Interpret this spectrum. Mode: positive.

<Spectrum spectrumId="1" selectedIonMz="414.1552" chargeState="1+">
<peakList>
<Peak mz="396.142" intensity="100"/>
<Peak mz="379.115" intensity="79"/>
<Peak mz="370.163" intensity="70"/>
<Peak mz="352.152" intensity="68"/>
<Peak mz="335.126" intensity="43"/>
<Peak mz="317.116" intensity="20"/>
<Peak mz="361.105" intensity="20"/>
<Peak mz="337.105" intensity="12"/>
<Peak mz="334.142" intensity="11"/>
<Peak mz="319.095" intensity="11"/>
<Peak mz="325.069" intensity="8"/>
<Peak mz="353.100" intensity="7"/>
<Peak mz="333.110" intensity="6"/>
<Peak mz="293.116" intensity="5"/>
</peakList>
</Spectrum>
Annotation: Likely formula C22H23NO7 ([M+H]+, ion C22H24NO7+). RT 37.6 min.
Peak assignments: 396.142: C22H22NO6+ loss of H2O; 379.115: C22H19O6+ loss of H2O + NH3; 370.163: C21H24NO5+ loss of CO2; 361.105: C22H17O5+ loss of 2 H2O + NH3; 353.100: C20H17O6+ loss of C2H7NO; 352.152: C21H22NO4+ loss of CH2O3; 337.105: C20H17O5+ loss of C2H7NO2; 335.126: C21H19O4+ loss of CH5NO3; 334.142: C21H20NO3+ loss of CH4O4; 333.110: C21H17O4+ loss of CH7NO3; 325.069: C18H13O6+ loss of C4H11NO; 319.095: C20H15O4+ loss of C2H9NO3; 317.116: C21H17O3+ loss of CH7NO4; 293.116: C19H17O3+ loss of C3H7NO4

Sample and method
Species: Streptomyces sp. MBT76
Mass spectrometer: LTQ Orbitrap
Method: LTQ Orbitrap, DDA
Study: Qinichelins, novel catecholate-hydroxamate siderophores
Accession: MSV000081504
